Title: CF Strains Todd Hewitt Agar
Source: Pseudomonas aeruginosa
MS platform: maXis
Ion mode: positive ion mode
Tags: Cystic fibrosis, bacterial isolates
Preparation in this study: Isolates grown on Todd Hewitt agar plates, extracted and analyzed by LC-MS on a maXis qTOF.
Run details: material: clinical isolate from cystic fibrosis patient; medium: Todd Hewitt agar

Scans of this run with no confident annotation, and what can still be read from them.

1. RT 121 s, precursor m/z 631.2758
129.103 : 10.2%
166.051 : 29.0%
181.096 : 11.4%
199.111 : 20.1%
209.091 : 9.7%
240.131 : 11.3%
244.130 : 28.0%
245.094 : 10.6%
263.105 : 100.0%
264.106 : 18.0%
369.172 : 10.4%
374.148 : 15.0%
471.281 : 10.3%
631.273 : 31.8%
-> Small ions: 129.103 C6H13N2O+.

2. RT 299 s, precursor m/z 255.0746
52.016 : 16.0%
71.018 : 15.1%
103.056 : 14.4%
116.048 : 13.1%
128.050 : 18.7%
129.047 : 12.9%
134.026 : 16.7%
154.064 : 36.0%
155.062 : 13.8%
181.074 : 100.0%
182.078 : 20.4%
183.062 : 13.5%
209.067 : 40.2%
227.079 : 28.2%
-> Best ion formula, uncertain: C14H11N2O3+. This scan alone may not settle the call.

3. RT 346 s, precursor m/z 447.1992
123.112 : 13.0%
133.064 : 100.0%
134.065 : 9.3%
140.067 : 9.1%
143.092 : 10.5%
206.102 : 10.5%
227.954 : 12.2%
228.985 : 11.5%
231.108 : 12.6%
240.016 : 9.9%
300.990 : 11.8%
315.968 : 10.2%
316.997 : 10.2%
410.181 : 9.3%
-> Best ion formula, uncertain: C24H31O8+. This scan alone may not settle the call. Much of the strong signal is not assigned to this ion.

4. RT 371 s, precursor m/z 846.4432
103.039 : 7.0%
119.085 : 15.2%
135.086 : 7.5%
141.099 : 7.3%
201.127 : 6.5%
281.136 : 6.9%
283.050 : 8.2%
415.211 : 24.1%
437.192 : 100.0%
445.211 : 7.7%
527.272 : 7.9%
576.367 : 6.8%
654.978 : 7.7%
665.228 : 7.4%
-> Best ion formula, uncertain: C48H64NO12+. This ion alone may not settle the call. Confidence 0.69.
Fragment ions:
  437.192: C26H29O6+
  415.211: C24H31O6+
  281.136: C15H21O5+
  201.127: C14H17O+
  119.085: C9H11+
  103.039: C4H7O3+

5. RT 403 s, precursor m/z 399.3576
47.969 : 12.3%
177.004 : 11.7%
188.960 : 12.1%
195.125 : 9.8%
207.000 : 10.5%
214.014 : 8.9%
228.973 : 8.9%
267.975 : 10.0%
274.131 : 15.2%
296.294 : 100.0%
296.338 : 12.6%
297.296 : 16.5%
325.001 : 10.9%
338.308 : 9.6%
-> Likely formula C23H46N2O3 ([M+H]+, ion C23H47N2O3+).

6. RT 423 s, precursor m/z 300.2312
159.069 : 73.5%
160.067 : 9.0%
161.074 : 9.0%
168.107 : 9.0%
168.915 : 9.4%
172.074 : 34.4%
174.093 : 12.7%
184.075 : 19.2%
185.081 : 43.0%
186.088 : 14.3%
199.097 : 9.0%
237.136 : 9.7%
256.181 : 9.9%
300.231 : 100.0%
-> Composition C20H30NO+; not identified further. This scan alone may not settle the call.

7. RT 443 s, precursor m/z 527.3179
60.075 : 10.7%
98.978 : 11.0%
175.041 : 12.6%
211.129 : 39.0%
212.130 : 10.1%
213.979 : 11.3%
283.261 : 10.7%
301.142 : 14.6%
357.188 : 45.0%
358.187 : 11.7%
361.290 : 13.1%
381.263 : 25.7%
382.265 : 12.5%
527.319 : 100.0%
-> Composition C26H48NaO9+; not identified further. This scan alone may not settle the call.

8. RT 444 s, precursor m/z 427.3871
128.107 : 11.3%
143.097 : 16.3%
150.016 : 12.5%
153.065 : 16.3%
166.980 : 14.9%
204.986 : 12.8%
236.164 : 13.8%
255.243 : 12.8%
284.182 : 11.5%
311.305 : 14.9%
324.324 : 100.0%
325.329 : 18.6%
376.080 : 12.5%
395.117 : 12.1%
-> Composition C25H51N2O3+; not identified further. This scan alone may not settle the call. Much of the strong signal is not assigned to this ion.

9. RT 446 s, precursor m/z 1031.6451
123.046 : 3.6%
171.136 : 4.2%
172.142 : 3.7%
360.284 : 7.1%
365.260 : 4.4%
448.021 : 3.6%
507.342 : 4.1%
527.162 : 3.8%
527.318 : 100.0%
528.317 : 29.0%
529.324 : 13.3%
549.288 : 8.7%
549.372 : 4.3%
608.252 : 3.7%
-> Best ion formula, uncertain: C52H96NaO18+. This scan alone may not settle the call. Much of the strong signal is not assigned to this ion.

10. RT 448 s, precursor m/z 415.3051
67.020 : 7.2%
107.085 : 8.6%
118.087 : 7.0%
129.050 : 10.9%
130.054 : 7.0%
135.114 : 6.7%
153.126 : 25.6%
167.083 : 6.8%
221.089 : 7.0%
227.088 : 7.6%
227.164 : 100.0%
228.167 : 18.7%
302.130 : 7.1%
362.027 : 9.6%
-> Best ion formula, uncertain: C23H43O6+. Confidence 0.81.
Fragment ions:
  227.164: C13H23O3+
  153.126: C10H17O+
  107.085: C8H11+

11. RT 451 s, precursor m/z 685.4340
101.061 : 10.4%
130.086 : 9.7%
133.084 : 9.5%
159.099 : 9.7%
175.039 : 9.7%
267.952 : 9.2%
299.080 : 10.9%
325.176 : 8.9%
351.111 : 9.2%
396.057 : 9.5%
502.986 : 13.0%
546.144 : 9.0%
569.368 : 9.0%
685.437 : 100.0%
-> Composition C42H63NaO4P+; not identified further. This ion alone may not settle the call.

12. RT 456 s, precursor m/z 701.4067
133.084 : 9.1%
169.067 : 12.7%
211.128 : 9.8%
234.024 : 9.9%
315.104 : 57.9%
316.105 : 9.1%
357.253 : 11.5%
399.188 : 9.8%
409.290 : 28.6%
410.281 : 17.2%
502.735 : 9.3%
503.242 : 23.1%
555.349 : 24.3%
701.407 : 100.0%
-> Best ion formula, uncertain: C34H62NaO13+.

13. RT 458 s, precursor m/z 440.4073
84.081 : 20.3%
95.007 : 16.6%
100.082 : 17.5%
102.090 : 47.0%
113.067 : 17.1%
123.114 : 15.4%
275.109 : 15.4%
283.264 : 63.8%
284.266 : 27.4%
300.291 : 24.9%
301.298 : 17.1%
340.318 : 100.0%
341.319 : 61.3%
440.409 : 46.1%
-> Best ion formula, uncertain: C27H54NO3+. This scan alone may not settle the call. Confidence 0.65.
Fragment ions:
  440.409: C27H54NO3+ precursor
  341.319: C25H41+
  340.318: C21H42NO2+
  283.264: C18H35O2+
  102.090: C5H12NO+
  84.081: C5H10N+

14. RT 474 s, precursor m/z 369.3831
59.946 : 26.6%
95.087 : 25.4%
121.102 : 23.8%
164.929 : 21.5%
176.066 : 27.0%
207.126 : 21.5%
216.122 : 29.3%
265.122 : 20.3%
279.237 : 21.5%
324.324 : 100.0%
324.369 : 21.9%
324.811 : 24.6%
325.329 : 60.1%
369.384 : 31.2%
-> Best ion formula, uncertain: C23H49N2O+. Much of the strong signal is not assigned to this ion.

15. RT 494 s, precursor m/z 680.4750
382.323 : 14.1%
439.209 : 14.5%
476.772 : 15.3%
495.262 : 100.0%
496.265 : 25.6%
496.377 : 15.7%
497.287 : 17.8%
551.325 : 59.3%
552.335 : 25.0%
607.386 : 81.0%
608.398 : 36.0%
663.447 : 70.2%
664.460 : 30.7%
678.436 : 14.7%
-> Tentatively Tris(2,4-di-tert-butylphenyl)phosphate, CC(C)(C)c1ccc(OP(=O)(Oc2ccc(C(C)(C)C)cc2C(C)(C)C)Oc2ccc(C(C)(C)C)cc2C(C)(C)C)c(C(C)(C)C)c1 (C42H63O4P, [M+NH4]+). This scan alone may not settle the call. Confidence 0.62.
Fragment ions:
  663.447: C42H64O4P+
  607.386: C38H56O4P+
  551.325: C34H48O4P+
  495.262: C30H40O4P+
Candidates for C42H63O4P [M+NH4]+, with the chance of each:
  Tris(2,4-di-tert-butylphenyl)phosphate, CC(C)(C)c1ccc(OP(=O)(Oc2ccc(C(C)(C)C)cc2C(C)(C)C)Oc2ccc(C(C)(C)C)cc2C(C)(C)C)c(C(C)(C)C)c1, p=62%
  not listed, p=38%

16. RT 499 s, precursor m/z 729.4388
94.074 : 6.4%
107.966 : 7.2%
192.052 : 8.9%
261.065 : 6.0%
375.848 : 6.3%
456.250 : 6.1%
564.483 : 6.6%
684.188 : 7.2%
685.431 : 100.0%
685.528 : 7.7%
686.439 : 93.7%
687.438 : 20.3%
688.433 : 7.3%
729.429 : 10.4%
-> Best ion formula, uncertain: C36H66NaO13+. This scan alone may not settle the call. Much of the strong signal is not assigned to this ion.

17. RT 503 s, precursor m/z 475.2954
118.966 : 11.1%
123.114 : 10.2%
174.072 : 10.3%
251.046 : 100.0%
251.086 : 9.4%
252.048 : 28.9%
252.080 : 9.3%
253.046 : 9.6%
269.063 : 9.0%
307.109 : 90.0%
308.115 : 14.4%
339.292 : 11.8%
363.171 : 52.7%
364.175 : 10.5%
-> Likely formula C28H43O4P ([M+H]+, ion C28H44O4P+). This scan alone may not settle the call. Confidence 0.74.
Fragment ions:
  363.171: C20H28O4P+
  307.109: C16H20O4P+
  251.046: C12H12O4P+
Candidates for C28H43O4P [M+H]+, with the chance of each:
  bis(4-tert-butylphenyl) 2-ethylhexyl phosphate, CCCCC(CC)COP(=O)(Oc1ccc(C(C)(C)C)cc1)Oc1ccc(C(C)(C)C)cc1, p=17%
  CC(C)(C)CC(C)(C)c1ccc(OP(=O)(O)Oc2ccc(C(C)(C)CC(C)(C)C)cc2)cc1, p=15%
  bis(2,4-ditert-butylphenyl) hydrogen phosphate, CC(C)(C)c1ccc(OP(=O)(O)Oc2ccc(C(C)(C)C)cc2C(C)(C)C)c(C(C)(C)C)c1, p=4%
  2-hexyldecyl diphenyl phosphate, CCCCCCCCC(CCCCCC)COP(=O)(Oc1ccccc1)Oc1ccccc1, p=4%
  not listed, p=60%

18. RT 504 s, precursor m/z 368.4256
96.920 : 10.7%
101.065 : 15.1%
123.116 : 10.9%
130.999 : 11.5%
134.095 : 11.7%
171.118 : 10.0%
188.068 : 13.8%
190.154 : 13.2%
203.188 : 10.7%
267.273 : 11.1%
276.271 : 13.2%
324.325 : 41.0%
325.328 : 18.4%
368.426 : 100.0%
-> Best ion formula, uncertain: C25H54N+. This scan alone may not settle the call. Much of the strong signal is not assigned to this ion.

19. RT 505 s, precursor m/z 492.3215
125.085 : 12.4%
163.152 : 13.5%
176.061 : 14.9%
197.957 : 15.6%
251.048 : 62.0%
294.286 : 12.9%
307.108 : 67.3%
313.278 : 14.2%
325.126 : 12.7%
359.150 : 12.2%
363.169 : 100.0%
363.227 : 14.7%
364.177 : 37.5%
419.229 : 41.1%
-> Best ion formula, uncertain: C30H42N3O3+. Confidence 0.73.
Fragment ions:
  419.229: C26H31N2O3+
  363.169: C22H23N2O3+
  307.108: C18H15N2O3+

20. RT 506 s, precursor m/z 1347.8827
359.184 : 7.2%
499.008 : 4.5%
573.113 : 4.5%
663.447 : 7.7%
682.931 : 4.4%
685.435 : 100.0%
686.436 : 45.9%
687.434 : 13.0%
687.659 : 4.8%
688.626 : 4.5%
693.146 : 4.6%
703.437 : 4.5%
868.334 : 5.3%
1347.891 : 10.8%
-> Best ion formula, uncertain: C84H126NaO8P2+. This ion alone may not settle the call. Much of the strong signal is not assigned to this ion.

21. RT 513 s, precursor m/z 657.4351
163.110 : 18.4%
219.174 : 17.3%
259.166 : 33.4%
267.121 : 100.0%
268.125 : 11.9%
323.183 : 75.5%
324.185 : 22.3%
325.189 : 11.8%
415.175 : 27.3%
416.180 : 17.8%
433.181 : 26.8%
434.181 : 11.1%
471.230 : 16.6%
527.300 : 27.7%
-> Tentatively CC(C)(C)c1cc(CCC(=O)OCC(CO)(CO)COC(=O)CCc2cc(C(C)(C)C)c(O)c(C(C)(C)C)c2)cc(C(C)(C)C)c1O (C39H60O8, [M+H]+). Likely class: Benzene and substituted derivatives. Confidence 0.60.
Fragment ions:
  527.300: C31H43O7+
  433.181: C23H29O8+
  415.175: C23H27O7+
  323.183: C18H27O5+
  267.121: C14H19O5+
  259.166: C17H23O2+
  219.174: C15H23O+
  163.110: C11H15O+
Candidates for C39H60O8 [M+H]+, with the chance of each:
  CC(C)(C)c1cc(CCC(=O)OCC(CO)(CO)COC(=O)CCc2cc(C(C)(C)C)c(O)c(C(C)(C)C)c2)cc(C(C)(C)C)c1O, p=60%
  CC(C)(C)c1cc(CCC(=O)OCC(C)(COC(=O)CCc2cc(C(C)(C)C)c(O)c(C(C)(C)C)c2)C(O)O)cc(C(C)(C)C)c1O, p=7%
  not listed, p=33%

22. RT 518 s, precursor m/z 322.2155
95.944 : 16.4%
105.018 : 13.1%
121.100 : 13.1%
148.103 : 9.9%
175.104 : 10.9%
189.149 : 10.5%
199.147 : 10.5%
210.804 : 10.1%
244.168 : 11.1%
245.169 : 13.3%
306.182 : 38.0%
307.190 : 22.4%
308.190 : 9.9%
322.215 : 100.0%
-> Best ion formula, uncertain: C22H28NO+.

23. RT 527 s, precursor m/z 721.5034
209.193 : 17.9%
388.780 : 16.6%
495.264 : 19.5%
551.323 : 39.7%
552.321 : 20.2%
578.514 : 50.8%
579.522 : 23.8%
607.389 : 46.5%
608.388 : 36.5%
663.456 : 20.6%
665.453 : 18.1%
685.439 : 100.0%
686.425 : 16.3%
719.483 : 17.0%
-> Best ion formula, uncertain: C44H70N2O4P+. This ion alone may not settle the call.

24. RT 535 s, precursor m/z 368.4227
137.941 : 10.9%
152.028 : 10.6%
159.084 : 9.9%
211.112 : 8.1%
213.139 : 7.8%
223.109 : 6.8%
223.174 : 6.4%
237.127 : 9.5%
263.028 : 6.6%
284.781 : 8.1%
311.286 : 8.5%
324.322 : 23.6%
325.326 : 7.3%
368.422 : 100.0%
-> Best ion formula, uncertain: C25H54N+. This scan alone may not settle the call.

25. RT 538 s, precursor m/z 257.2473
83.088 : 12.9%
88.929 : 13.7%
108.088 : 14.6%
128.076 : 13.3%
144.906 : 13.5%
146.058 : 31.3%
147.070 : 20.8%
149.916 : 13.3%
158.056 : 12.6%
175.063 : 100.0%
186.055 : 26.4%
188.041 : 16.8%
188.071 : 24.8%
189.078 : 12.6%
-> Unassigned.

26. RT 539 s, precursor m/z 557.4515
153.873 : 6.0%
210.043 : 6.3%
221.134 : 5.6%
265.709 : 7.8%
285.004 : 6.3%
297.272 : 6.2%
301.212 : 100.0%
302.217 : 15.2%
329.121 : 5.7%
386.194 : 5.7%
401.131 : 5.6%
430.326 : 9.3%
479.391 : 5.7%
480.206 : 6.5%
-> Best ion formula, uncertain: C31H61N2O6+. This scan alone may not settle the call. Confidence 0.78.
Fragment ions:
  301.212: C15H29N2O4+

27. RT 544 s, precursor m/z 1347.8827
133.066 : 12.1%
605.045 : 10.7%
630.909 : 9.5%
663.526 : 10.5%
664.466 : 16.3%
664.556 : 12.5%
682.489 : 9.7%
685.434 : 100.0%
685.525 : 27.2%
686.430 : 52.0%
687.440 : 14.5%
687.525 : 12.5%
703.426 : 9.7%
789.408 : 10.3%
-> Best ion formula, uncertain: C84H126NaO8P2+. This ion alone may not settle the call. Much of the strong signal is not assigned to this ion.

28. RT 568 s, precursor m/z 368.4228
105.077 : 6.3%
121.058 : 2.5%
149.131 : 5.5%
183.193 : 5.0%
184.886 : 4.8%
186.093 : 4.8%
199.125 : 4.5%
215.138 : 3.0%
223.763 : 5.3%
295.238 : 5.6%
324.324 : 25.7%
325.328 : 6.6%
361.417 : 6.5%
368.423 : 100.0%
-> Best ion formula, uncertain: C25H54N+. This scan alone may not settle the call.

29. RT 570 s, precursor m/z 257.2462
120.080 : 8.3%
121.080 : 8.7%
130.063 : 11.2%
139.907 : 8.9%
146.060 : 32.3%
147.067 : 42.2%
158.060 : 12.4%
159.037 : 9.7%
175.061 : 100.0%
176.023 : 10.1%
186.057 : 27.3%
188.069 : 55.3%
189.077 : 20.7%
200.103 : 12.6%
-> Best ion formula, uncertain: C16H33O2+. This scan alone may not settle the call. Much of the strong signal is not assigned to this ion.
